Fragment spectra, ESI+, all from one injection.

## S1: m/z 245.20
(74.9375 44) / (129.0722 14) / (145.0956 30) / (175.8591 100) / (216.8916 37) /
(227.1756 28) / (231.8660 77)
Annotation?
Reads as inorganic or metal-containing ion. This scan alone may not settle the call. (p = 0.78). It comes off at 958 s.

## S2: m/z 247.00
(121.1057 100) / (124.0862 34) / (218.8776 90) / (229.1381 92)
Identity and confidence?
Reads as inorganic or metal-containing ion. This scan alone may not settle the call. (p = 0.78). It comes off at 955 s.

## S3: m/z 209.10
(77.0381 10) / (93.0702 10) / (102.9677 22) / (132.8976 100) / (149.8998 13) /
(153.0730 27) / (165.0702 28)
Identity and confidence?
Reads as inorganic or metal-containing ion. This scan alone may not settle the call. (p = 0.78). It comes off at 958 s.

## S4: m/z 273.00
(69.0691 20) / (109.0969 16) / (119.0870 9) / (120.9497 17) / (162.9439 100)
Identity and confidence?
Reads as inorganic or metal-containing ion. This scan alone may not settle the call. (p = 0.78). It comes off at 956 s.

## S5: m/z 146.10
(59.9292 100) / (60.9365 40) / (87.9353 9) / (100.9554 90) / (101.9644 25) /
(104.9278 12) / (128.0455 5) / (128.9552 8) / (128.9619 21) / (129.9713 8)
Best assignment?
Reads as inorganic or metal-containing ion. (p = 0.80). It comes off at 957 s.

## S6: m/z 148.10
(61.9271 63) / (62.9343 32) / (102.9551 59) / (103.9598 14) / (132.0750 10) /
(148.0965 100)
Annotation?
Reads as inorganic or metal-containing ion. (p = 0.80). It comes off at 959 s.

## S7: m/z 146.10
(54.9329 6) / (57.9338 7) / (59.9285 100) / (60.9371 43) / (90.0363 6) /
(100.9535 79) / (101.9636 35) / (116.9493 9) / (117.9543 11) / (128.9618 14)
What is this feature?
Reads as inorganic or metal-containing ion. (p = 0.80). It comes off at 959 s.

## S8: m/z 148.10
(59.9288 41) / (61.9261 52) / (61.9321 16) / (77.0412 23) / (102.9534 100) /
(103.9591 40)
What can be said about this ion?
Reads as inorganic or metal-containing ion. This scan alone may not settle the call. (p = 0.78). It comes off at 957 s.

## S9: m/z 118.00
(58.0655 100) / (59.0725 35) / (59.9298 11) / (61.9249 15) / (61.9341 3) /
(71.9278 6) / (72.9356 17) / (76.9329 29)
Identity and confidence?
Reads as inorganic or metal-containing ion. This scan alone may not settle the call. (p = 0.78). It comes off at 957 s.

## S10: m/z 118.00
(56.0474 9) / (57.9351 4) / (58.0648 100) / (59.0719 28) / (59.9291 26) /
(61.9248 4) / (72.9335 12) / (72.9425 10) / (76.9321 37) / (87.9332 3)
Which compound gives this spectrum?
Reads as inorganic or metal-containing ion. This scan alone may not settle the call. (p = 0.78). It comes off at 960 s.

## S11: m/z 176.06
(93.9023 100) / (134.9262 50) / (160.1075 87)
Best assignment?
Reads as inorganic or metal-containing ion. This scan alone may not settle the call. (p = 0.78). It comes off at 959 s.

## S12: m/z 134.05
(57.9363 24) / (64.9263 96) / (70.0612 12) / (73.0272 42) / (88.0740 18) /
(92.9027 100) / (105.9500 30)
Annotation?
Reads as inorganic or metal-containing ion. (p = 0.80). It comes off at 956 s.

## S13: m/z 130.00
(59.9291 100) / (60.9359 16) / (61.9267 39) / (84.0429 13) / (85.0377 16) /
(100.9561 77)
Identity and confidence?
Reads as inorganic or metal-containing ion. (p = 0.80). It comes off at 960 s.

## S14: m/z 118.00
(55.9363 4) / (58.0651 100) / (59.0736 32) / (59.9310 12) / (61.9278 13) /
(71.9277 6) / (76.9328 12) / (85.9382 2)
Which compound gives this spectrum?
Reads as inorganic or metal-containing ion. This scan alone may not settle the call. (p = 0.78). It comes off at 955 s.

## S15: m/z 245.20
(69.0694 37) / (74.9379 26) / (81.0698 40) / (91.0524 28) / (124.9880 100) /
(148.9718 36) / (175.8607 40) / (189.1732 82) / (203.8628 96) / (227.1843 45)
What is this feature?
Reads as inorganic or metal-containing ion. This scan alone may not settle the call. (p = 0.78). It comes off at 961 s.

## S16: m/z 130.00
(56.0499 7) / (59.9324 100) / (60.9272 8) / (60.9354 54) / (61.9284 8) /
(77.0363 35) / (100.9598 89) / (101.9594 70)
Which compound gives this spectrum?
Reads as inorganic or metal-containing ion. (p = 0.80). It comes off at 955 s.

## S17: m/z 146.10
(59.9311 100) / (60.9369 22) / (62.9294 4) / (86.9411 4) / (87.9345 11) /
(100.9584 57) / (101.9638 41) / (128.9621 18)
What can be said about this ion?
Reads as inorganic or metal-containing ion. (p = 0.80). It comes off at 954 s.

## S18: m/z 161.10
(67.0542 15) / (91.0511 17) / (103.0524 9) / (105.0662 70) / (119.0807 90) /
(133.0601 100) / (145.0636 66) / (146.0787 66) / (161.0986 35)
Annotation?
No annotation. It comes off at 960 s.

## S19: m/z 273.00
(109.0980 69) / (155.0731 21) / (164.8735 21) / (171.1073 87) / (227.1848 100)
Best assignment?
Reads as inorganic or metal-containing ion. This scan alone may not settle the call. (p = 0.78). It comes off at 958 s.

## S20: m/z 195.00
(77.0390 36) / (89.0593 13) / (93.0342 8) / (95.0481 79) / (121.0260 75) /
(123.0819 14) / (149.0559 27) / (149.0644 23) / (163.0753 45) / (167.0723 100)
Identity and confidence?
No confident match or formula. It comes off at 958 s.

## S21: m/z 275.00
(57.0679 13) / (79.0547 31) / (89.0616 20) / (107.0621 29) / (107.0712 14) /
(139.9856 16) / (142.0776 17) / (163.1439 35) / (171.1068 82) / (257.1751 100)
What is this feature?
Unknown. It comes off at 961 s.

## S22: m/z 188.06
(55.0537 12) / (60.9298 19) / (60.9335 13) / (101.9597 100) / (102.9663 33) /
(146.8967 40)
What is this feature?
Reads as inorganic or metal-containing ion. (p = 0.80). It comes off at 956 s.

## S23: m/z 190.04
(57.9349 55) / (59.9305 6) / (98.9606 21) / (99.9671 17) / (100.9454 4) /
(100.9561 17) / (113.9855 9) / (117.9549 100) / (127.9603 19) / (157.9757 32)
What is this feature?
Reads as inorganic or metal-containing ion. This scan alone may not settle the call. (p = 0.78). It comes off at 959 s.

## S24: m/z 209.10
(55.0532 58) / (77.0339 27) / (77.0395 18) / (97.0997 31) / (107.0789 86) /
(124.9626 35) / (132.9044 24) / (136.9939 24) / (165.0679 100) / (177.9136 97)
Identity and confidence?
Reads as inorganic or metal-containing ion. This scan alone may not settle the call. (p = 0.78). It comes off at 960 s.

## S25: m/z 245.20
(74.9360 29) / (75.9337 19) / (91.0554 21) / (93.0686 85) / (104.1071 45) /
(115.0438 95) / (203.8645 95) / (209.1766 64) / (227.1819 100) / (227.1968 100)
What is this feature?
Reads as inorganic or metal-containing ion. This scan alone may not settle the call. (p = 0.78). It comes off at 955 s.

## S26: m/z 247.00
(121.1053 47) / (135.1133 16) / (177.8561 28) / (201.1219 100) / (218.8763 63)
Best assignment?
Reads as inorganic or metal-containing ion. This scan alone may not settle the call. (p = 0.78). It comes off at 958 s.

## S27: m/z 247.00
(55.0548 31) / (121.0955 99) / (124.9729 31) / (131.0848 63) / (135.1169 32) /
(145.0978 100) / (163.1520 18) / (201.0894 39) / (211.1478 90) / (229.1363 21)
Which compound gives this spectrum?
Reads as inorganic or metal-containing ion. This scan alone may not settle the call. (p = 0.78). It comes off at 961 s.

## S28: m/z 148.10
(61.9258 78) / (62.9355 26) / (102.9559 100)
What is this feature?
Reads as inorganic or metal-containing ion. This scan alone may not settle the call. (p = 0.78). It comes off at 954 s.

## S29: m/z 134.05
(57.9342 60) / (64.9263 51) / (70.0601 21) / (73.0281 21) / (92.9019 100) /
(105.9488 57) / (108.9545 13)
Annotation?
Reads as inorganic or metal-containing ion. This scan alone may not settle the call. (p = 0.78). It comes off at 959 s.

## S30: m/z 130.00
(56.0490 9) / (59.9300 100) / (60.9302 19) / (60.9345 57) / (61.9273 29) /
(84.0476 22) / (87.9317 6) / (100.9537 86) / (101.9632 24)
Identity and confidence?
Reads as inorganic or metal-containing ion. (p = 0.80). It comes off at 958 s.

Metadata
Species: Mus musculus
Instrument: ABI Sciex 5600 TripleTOF
Study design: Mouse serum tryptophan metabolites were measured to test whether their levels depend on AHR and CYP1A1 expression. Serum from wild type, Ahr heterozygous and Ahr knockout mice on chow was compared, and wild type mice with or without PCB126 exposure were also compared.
Material: serum
Genotype: Ahr heterozygous (Ahr+/-)
Treatment: none (chow diet)
Sample: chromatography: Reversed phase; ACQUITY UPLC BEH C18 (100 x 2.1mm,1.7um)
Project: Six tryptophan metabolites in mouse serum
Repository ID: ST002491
